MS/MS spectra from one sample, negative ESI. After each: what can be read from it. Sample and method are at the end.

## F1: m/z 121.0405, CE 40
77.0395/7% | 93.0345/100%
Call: Likely formula C6H6N2O ([M-H]-, ion C6H5N2O-). The spectrum may be mixed. Retention 151 s.

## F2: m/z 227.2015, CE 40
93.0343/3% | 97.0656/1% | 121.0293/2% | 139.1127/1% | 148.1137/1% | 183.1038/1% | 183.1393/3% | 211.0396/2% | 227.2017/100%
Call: Fragment formulas: 183.1393 C11H19O2-, 97.0656 C6H9O-. Likely formula C14H28O2 ([M-H]-, ion C14H27O2-). Retention 152 s.

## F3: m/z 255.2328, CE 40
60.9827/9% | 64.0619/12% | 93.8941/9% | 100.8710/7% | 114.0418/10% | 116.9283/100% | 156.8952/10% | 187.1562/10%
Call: Likely formula C16H32O2 ([M-H]-, ion C16H31O2-). Much of the strong signal is not assigned to this ion. Retention 153 s.

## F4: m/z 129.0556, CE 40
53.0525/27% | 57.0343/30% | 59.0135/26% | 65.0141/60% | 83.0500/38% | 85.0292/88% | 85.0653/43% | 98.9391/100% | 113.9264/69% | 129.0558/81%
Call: Neutral losses: CO2 to 85.0653, CH2O2 to 83.0500. Fragments: 85.0653 C5H9O-, 85.0292 C4H5O2-, 83.0500 C5H7O-, 57.0343 C3H5O-. Ion formula C6H9O3-; adduct and structure open. The spectrum may be mixed. Retention 153 s.

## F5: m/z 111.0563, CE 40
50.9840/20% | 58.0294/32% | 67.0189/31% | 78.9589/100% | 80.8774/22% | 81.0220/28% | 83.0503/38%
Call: Formula: undetermined. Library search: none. Retention 153 s.

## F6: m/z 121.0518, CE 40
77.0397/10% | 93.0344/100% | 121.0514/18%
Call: Ion formula C5H5N4-; adduct and structure open. May be an in-source fragment. The spectrum may be mixed. Retention 153 s.

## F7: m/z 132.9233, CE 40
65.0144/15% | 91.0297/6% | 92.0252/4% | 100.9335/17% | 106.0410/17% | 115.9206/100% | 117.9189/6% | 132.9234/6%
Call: Formula: undetermined. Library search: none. Retention 155 s.

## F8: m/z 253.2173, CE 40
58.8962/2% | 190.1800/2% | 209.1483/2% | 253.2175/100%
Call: Ion formula C16H29O2-; adduct and structure open. Retention 155 s.

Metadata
Acquired on: Thermo Q Exactive HF-X Orbitrap
Study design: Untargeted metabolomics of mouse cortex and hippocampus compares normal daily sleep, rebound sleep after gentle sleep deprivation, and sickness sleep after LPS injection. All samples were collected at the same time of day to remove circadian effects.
Preparation in this study: Tissue (10 mg) extracted in 80% methanol with heavy-labelled internal standards; HILIC ZIC-pHILIC pH 9; Q Exactive HF-X, positive/negative polarity switching, full MS; pooled QC injected regularly.
Method: data-dependent MS/MS, negative mode
Run type: pooled QC
Run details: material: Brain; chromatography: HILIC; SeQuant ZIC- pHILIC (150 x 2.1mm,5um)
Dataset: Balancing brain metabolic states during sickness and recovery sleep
